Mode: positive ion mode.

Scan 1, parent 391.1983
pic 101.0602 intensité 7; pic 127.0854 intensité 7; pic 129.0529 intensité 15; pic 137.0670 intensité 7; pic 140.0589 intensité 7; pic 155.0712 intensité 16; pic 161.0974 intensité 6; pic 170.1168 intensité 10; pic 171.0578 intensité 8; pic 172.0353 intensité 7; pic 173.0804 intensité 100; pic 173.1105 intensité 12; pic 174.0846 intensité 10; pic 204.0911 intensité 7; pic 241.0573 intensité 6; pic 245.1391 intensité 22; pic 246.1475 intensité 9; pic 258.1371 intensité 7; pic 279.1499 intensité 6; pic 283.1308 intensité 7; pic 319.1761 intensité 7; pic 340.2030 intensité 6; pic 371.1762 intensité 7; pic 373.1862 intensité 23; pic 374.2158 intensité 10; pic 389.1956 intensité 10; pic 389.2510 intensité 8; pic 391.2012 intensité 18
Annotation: C18H31O9+; most likely C18H30O9 as [M+H]+. No structure assigned. A better scan would help confirm this. Confidence 0.86. RT = 3.7 min.
Assigned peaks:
373.1862: C18H29O8+ (H2O lost)
319.1761: C15H27O7+ (C3H4O2 lost)
245.1391: C12H21O5+
241.0573: C7H13O9+
173.0804: C8H13O4+
161.0974: C11H13O+
155.0712: C8H11O3+
129.0529: C6H9O3+
101.0602: C5H9O2+

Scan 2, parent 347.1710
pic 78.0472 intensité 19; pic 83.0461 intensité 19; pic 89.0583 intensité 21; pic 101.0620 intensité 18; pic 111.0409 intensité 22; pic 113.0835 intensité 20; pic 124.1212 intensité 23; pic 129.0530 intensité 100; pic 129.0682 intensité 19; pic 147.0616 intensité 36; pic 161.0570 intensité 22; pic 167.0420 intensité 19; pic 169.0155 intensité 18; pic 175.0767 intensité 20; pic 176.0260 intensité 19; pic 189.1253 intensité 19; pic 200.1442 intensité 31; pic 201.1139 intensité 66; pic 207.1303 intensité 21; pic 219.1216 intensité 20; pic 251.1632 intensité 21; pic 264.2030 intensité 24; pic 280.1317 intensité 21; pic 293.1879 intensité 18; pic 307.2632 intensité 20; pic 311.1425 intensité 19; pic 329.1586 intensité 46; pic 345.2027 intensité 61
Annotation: Ion formula probably C16H27O8+. Some main peaks are unassigned, so the spectrum may be mixed. RT = 3.8 min

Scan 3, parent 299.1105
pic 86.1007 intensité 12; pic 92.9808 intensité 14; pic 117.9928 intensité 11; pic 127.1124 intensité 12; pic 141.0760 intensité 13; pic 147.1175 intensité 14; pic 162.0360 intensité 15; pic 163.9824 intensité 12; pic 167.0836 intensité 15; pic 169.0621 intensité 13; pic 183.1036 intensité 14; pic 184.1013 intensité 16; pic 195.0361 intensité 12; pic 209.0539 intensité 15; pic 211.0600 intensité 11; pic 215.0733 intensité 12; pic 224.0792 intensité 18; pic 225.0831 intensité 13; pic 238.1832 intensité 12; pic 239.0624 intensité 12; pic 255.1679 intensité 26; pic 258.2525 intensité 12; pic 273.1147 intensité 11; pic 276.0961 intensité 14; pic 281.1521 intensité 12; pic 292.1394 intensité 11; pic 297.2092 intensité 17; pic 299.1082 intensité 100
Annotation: Ion formula probably C12H20NaO7+. This ion alone may not settle the call. Some main peaks are unassigned, so the spectrum may be mixed. RT = 3.8 min

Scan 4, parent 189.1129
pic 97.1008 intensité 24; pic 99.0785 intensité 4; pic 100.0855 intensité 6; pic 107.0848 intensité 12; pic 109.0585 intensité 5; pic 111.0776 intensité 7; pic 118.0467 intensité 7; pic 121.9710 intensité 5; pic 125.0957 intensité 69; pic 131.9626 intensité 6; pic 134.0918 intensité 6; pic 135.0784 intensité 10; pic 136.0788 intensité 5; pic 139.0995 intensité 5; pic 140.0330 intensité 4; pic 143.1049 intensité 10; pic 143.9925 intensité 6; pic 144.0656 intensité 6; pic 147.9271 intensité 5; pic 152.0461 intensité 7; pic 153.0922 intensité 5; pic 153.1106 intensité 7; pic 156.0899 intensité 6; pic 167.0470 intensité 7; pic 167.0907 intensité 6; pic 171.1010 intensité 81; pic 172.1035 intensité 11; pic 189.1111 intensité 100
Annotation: Tentatively Azelaic acid, O=C(O)CCCCCCCC(=O)O (C9H16O4, [M+H]+). Likely class: Fatty Acyls. Confidence 0.66. RT = 3.2 min.
Assigned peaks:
189.1111: precursor
171.1010: C9H15O3+ (H2O lost)
153.0922: C9H13O2+ (2 H2O lost)
143.1049: C8H15O2+ (CH2O2 lost)
135.0784: C9H11O+ (3 H2O lost)
125.0957: C8H13O+ (CH2O2 + H2O lost)
107.0848: C8H11+ (CH6O4 lost)
99.0785: C6H11O+ (C3H6O3 lost)
97.1008: C7H13+ (C2H4O4 lost)
Ranked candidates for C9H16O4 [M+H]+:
Azelaic acid, O=C(O)CCCCCCCC(=O)O, p=0.66
none of these, p=0.34

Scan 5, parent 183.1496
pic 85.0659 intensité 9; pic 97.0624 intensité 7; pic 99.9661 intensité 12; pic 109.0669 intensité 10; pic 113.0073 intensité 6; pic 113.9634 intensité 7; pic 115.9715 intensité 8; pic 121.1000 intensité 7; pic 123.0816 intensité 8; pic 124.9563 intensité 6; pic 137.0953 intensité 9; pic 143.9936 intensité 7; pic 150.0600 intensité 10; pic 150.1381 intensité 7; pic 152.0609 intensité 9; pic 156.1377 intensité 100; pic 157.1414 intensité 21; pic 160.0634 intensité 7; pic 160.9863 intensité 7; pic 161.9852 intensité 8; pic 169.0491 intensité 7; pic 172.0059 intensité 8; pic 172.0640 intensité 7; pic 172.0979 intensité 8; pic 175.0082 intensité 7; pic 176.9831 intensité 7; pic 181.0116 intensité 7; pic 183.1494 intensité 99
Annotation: C10H19N2O+; most likely C10H18N2O as [M+H]+. No structure assigned. A better scan would help confirm this. Confidence 0.75. RT = 3.3 min.
Assigned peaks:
183.1494: precursor
156.1377: C9H18NO+ (HCN lost)
137.0953: C9H13O+ (CH6N2 lost)
123.0816: C8H11O+ (C2H8N2 lost)
121.1000: C9H13+ (CH6N2O lost)
85.0659: C5H9O+ (C5H10N2 lost)

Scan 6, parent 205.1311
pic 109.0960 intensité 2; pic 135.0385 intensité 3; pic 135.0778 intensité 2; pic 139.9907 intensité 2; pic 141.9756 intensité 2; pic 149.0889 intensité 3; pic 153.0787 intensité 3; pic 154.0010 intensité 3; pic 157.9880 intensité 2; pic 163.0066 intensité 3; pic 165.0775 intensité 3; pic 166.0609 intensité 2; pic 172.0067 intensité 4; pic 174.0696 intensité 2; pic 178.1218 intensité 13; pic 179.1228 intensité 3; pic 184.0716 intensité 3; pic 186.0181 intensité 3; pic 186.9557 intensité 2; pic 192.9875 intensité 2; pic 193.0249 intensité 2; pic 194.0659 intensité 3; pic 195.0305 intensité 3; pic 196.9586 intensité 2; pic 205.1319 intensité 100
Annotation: Ion formula probably C10H18N2NaO+. This ion alone may not settle the call. RT = 3.3 min

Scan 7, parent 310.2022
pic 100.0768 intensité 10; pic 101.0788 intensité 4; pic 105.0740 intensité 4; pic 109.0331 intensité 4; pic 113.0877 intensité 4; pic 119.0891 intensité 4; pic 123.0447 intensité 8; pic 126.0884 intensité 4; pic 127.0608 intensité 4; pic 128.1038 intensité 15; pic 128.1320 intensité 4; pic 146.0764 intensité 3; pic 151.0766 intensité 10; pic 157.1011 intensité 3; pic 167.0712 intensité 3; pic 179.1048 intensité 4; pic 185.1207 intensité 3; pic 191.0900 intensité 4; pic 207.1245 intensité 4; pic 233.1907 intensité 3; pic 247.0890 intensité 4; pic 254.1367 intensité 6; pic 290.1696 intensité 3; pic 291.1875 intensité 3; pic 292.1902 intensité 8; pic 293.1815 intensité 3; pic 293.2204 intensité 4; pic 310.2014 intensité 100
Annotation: Ion formula probably C17H28NO4+. RT = 4.0 min

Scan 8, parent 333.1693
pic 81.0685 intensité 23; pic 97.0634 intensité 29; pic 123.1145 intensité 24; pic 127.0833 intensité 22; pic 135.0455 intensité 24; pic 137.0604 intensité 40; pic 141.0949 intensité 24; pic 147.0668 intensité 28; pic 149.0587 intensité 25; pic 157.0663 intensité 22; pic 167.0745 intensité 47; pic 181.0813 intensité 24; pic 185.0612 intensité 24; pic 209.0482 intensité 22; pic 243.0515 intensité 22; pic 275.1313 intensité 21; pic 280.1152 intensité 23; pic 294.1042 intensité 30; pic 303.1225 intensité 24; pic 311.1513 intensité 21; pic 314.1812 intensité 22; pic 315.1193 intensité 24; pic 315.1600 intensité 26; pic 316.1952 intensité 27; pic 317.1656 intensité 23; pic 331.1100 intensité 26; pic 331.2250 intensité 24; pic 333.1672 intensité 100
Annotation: Ion formula probably C19H25O5+. This ion alone may not settle the call. Some main peaks are unassigned, so the spectrum may be mixed. RT = 3.5 min

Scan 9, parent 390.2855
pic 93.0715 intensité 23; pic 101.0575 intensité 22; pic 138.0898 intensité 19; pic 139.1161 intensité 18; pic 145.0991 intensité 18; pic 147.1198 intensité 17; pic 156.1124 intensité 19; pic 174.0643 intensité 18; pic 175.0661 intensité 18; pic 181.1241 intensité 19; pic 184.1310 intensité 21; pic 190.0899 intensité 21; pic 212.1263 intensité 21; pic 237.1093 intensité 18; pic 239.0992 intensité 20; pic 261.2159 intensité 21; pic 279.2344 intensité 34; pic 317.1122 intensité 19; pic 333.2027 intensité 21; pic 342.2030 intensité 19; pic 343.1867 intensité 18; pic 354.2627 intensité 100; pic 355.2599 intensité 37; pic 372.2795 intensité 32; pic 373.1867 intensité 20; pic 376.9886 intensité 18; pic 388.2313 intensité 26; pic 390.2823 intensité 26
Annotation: Ion formula probably C20H40NO6+. RT = 3.9 min

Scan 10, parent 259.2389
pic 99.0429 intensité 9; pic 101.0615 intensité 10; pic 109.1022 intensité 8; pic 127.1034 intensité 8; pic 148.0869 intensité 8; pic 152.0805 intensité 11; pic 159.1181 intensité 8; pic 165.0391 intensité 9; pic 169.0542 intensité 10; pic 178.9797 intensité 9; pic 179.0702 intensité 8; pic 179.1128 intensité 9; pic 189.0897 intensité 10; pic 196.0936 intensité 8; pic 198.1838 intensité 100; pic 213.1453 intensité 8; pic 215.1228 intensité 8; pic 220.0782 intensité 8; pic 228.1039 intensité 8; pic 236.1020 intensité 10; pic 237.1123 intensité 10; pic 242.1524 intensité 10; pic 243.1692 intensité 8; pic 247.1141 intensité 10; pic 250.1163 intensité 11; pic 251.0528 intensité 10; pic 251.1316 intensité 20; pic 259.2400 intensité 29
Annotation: C14H31N2O2+; most likely C14H30N2O2 as [M+H]+. No structure assigned. A better scan would help confirm this. Confidence 0.75. RT = 4.0 min.
Assigned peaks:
259.2400: precursor
198.1838: C12H24NO+ (C2H7NO lost)
109.1022: C8H13+
101.0615: C5H9O2+
99.0429: C5H7O2+
Ranked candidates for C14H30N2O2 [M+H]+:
N-[2-(2-hydroxyethylamino)ethyl]decanamide, CCCCCCCCCC(=O)NCCNCCO, p=0.31
none of these, p=0.69

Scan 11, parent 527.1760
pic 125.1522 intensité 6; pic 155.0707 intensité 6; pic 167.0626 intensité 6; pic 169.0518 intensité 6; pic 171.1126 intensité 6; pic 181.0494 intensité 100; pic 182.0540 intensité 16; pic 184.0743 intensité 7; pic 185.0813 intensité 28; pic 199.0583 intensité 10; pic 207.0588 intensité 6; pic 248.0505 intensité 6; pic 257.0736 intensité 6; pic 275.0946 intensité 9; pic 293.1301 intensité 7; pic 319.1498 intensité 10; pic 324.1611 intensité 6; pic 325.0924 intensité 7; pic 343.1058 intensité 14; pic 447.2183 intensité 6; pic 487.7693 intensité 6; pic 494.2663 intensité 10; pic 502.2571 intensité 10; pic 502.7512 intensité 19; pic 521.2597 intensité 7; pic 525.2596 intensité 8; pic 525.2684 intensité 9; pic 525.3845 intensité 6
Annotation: C24H31O13+; most likely C24H30O13 as [M+H]+. No structure assigned. Confidence 0.76. RT = 3.3 min.
Assigned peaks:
343.1058: C15H19O9+
325.0924: C15H17O8+
319.1498: C18H23O5+
275.0946: C8H19O10+
199.0583: C9H11O5+
185.0813: C9H13O4+
181.0494: C9H9O4+
155.0707: C8H11O3+
Ranked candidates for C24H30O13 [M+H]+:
COc1cc(C(=O)OCC2OC(Oc3cc(OC)c(OC)c(OC)c3)C(O)C(O)C2O)cc(OC)c1O, p=0.20
none of these, p=0.80

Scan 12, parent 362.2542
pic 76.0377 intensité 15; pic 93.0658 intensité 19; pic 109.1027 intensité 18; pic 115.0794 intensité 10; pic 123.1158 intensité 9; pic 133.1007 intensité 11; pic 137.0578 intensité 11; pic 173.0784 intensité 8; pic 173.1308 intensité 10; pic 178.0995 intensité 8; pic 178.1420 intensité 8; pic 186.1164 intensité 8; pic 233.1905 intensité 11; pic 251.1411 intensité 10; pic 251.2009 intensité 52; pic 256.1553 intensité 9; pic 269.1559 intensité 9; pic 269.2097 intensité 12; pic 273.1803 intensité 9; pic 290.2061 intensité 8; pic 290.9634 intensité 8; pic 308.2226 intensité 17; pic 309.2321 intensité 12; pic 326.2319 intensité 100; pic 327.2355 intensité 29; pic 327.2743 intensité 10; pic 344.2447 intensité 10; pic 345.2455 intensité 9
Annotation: Ion formula probably C18H36NO6+. Confidence 0.57. RT = 3.3 min.
Assigned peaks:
344.2447: C18H34NO5+ (H2O lost)
326.2319: C18H32NO4+ (2 H2O lost)
308.2226: C18H30NO3+ (3 H2O lost)
269.2097: C16H29O3+ (C2H7NO3 lost)
251.2009: C16H27O2+
233.1905: C16H25O+
178.1420: C8H20NO3+
173.1308: C13H17+
137.0578: C8H9O2+
133.1007: C10H13+
123.1158: C9H15+
109.1027: C8H13+
76.0377: C2H6NO2+

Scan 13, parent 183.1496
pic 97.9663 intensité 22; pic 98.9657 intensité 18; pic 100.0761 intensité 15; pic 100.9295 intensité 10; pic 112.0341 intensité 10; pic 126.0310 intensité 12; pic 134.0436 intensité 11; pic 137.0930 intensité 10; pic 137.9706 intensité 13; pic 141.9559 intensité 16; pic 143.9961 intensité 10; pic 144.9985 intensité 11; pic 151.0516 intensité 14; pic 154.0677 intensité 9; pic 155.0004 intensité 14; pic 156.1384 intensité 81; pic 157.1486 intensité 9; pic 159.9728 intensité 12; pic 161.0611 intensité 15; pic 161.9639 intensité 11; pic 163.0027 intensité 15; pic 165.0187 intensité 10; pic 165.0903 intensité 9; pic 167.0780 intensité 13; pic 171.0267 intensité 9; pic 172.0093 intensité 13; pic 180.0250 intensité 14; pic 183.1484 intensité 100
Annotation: Ion formula probably C10H19N2O+. A better scan would help confirm this. Some main peaks are unassigned, so the spectrum may be mixed. RT = 3.3 min

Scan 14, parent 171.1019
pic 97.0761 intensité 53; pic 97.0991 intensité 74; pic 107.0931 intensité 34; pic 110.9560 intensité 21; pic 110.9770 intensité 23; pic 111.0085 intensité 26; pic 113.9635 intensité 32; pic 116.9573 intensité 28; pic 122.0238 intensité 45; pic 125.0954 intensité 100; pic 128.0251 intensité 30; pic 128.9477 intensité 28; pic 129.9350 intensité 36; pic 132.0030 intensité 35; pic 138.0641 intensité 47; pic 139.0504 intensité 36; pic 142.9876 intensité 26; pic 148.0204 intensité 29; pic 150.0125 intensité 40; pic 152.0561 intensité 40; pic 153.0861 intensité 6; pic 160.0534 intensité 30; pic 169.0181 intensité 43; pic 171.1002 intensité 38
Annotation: Ion formula probably C9H15O3+. A better scan would help confirm this. Some main peaks are unassigned, so the spectrum may be mixed. RT = 3.2 min

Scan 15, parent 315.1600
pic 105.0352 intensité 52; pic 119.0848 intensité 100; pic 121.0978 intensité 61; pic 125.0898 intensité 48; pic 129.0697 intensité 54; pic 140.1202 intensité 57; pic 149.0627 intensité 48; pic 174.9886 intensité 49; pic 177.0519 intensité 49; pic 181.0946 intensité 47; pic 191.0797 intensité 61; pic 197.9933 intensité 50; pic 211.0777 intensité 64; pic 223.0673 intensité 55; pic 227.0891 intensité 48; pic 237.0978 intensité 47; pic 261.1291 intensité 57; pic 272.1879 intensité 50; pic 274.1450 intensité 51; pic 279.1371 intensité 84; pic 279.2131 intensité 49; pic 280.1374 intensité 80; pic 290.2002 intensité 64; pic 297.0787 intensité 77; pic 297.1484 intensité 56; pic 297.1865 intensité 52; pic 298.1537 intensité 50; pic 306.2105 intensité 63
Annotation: Ion formula probably C19H23O4+. Some main peaks are unassigned, so the spectrum may be mixed. RT = 3.5 min

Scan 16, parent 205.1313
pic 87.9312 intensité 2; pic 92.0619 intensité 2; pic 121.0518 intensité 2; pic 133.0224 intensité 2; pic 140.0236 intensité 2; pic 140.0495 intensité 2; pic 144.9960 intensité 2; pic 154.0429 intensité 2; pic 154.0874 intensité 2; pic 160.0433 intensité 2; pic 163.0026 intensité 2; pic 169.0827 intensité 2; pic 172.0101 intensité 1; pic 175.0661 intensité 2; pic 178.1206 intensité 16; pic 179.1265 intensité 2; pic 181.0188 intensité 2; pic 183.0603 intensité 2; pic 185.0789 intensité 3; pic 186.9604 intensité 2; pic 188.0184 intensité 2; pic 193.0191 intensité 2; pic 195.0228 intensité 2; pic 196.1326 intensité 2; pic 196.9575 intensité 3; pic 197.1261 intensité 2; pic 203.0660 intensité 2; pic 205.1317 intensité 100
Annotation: Ion formula probably C10H18N2NaO+. This ion alone may not settle the call. RT = 3.3 min

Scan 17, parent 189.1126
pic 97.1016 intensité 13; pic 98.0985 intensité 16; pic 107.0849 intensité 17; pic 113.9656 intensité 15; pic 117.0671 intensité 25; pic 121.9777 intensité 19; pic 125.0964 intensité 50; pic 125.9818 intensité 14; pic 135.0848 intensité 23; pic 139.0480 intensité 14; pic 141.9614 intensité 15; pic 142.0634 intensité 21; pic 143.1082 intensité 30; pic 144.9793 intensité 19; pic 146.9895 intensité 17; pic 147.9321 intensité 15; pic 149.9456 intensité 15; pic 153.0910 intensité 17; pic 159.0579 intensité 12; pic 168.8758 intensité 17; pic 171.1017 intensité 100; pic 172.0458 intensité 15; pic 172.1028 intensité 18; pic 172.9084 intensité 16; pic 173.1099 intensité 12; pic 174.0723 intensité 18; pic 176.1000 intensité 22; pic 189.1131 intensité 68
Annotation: Ion formula C9H17O4+; adduct and structure open. RT = 3.2 min

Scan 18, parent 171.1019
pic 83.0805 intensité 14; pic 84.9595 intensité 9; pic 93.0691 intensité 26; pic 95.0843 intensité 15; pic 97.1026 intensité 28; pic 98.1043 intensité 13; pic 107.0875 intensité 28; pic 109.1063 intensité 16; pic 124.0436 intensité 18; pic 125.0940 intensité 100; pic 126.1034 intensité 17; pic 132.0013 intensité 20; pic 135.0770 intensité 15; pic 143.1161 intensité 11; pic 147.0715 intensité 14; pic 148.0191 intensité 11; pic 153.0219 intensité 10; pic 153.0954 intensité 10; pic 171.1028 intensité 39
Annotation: Ion formula C9H15O3+; adduct and structure open. A better scan would help confirm this. RT = 3.2 min

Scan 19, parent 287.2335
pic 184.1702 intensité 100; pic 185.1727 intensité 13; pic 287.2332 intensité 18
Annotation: [M+H]+ of C15H30N2O3, probably carboxymethyl-dimethyl-[3-(octanoylamino)propyl]azanium, CCCCCCCC(=O)NCCC[N+](C)(C)CC(=O)[O-]. Confidence 0.82. RT = 3.3 min.
Assigned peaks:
287.2332: precursor
184.1702: C11H22NO+
Ranked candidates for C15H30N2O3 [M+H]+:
carboxymethyl-dimethyl-[3-(octanoylamino)propyl]azanium, CCCCCCCC(=O)NCCC[N+](C)(C)CC(=O)[O-], p=0.82
none of these, p=0.18

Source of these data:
Sample origin: Homo sapiens
MS platform: maXis
Sample metadata: extract: ethanol-water (1:1); material: phone surface swab; time: 4 months after first collection (Time2); method: maXis Impact, ESI positive
Data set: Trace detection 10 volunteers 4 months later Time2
